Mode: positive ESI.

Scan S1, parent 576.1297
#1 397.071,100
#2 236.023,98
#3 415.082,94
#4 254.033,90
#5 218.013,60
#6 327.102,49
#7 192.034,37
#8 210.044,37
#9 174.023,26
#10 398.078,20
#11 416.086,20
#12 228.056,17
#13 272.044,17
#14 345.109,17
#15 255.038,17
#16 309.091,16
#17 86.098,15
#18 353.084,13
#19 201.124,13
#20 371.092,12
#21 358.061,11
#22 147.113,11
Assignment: Fragments with one fitting formula: 147.113 C6H15N2O2+. No formula scored well. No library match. Retention time: 3.3 min.

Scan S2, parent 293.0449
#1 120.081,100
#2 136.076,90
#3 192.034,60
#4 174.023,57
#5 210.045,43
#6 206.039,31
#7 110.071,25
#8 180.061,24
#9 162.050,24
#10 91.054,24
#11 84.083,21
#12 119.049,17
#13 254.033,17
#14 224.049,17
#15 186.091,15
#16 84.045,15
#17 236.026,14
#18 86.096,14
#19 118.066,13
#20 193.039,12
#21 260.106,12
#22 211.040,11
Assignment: [M+H]+ of C11H14Cl2N2O3; best candidate, uncertain: Alpha-n-dichloroacetyl-p-aminophenylserinol, Nc1ccc(C(O)C(CO)NC(=O)C(Cl)Cl)cc1. Retention time: 3.3 min.
Ranked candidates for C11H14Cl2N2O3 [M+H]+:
  Alpha-n-dichloroacetyl-p-aminophenylserinol, Nc1ccc(C(O)C(CO)NC(=O)C(Cl)Cl)cc1, p=0.54
  something else, p=0.46

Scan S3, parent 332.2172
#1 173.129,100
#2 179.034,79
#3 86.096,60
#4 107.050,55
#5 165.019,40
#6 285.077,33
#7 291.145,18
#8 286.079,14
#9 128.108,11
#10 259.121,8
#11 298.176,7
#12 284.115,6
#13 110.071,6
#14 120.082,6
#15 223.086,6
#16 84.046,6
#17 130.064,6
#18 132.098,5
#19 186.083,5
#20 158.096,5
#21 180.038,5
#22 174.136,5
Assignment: Ion C15H30N3O5+, likely [M+H]+ of C15H29N3O5; structure open. A better scan would help confirm this. Retention time: 3.8 min.
Ranked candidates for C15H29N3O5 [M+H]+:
  Ser-Leu-Leu, CC(C)CC(NC(=O)C(CC(C)C)NC(=O)C(N)CO)C(=O)O, p=0.06
  Ser-Leu-Ile, CCC(C)C(NC(=O)C(CC(C)C)NC(=O)C(N)CO)C(=O)O, p=0.04
  Ser-Ile-Ile, CCC(C)C(NC(=O)C(NC(=O)C(N)CO)C(C)CC)C(=O)O, p=0.04
  Ser-Ile-Leu, CCC(C)C(NC(=O)C(N)CO)C(=O)NC(CC(C)C)C(=O)O, p=0.03
  something else, p=0.83

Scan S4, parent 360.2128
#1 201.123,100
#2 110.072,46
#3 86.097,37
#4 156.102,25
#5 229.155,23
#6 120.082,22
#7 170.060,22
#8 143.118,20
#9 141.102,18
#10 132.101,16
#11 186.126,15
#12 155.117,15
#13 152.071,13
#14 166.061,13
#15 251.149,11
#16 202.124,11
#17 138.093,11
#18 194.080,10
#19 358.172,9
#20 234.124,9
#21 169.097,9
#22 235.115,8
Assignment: Composition C16H30N3O6+; not identified further. A better scan would help confirm this. Retention time: 3.8 min.

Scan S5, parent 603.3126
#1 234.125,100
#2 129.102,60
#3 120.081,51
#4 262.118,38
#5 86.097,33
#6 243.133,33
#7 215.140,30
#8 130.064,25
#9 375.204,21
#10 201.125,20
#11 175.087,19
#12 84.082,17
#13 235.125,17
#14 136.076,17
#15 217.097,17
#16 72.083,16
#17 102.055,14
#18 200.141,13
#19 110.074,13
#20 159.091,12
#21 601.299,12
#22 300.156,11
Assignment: Fragments with one fitting formula: 136.076 C8H10NO+, 129.102 C6H13N2O+, 120.081 C8H10N+, 102.055 C4H8NO2+, 86.097 C5H12N+. No formula scored well. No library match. Retention time: 3.9 min.

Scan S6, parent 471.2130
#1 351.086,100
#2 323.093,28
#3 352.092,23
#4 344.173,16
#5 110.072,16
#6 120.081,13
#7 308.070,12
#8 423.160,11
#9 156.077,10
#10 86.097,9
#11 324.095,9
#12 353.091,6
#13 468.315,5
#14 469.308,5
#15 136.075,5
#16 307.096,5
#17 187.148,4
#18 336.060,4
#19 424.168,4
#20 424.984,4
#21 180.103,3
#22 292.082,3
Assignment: Fragments with one fitting formula: 120.081 C8H10N+, 110.072 C5H8N3+, 86.097 C5H12N+. No formula scored well. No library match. Retention time: 4.4 min.

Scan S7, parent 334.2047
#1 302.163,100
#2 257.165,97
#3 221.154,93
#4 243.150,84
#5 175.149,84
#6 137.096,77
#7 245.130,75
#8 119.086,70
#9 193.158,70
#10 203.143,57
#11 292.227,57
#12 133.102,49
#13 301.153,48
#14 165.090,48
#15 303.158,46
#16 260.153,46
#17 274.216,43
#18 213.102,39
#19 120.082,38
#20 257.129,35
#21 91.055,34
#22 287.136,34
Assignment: Fragments with one fitting formula: 133.102 C10H13+, 119.086 C9H11+, 91.055 C7H7+. No formula scored well. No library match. Retention time: 4.8 min.

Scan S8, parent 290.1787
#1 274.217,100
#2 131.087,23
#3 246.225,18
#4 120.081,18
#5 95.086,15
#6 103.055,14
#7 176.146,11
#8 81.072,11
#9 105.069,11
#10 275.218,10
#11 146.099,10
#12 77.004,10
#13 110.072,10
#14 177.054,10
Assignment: Fragments with one fitting formula: 95.086 C7H11+. No formula scored well. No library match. Retention time: 4.8 min.

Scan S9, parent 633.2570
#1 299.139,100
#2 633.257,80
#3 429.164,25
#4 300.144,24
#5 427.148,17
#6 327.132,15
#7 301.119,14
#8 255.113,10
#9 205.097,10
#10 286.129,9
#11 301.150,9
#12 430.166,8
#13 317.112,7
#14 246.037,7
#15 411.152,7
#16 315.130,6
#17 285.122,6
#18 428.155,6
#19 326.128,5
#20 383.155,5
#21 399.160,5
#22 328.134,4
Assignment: Best ion formula, uncertain: C33H37N4O9+. Retention time: 5.7 min.

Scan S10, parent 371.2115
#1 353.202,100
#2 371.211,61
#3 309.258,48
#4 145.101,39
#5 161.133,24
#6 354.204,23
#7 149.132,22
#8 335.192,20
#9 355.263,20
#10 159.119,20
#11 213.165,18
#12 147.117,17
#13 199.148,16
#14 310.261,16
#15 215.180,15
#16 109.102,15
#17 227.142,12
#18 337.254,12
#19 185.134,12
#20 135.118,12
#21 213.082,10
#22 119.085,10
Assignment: Neutral losses: H2O to 353.202, 2 H2O to 335.192. Fragments with one fitting formula: 161.133 C12H17+, 147.117 C11H15+, 145.101 C11H13+, 135.118 C10H15+, 119.085 C9H11+, 109.102 C8H13+. No formula scored well. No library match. Retention time: 6.1 min.

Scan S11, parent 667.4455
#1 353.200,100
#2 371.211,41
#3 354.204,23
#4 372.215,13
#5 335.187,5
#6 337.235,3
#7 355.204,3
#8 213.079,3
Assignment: Tentative formulas, best first: C36H64N2O7P+, score 0.21. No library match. Retention time: 6.1 min.

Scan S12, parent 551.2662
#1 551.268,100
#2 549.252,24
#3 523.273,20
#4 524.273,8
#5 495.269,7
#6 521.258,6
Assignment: Neutral losses: CO to 523.273, CH2O to 521.258. No formula scored well. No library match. Retention time: 8.2 min.

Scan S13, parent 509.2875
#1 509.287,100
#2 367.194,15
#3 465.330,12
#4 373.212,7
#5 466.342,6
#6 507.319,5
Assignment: Best ion formula, uncertain: C29H42NaO6+. Another ion of the same compound would help confirm this. Retention time: 8.3 min.

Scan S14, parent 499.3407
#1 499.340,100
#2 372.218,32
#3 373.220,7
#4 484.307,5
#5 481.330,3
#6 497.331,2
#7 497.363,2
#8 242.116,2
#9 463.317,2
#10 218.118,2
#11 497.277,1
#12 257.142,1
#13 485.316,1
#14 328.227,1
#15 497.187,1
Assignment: Best ion formula, uncertain: C24H52O8P+. This spectrum alone may not be enough to confirm it. Retention time: 8.4 min.

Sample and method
Organism: Mus musculus
Instrument: maXis
Preparation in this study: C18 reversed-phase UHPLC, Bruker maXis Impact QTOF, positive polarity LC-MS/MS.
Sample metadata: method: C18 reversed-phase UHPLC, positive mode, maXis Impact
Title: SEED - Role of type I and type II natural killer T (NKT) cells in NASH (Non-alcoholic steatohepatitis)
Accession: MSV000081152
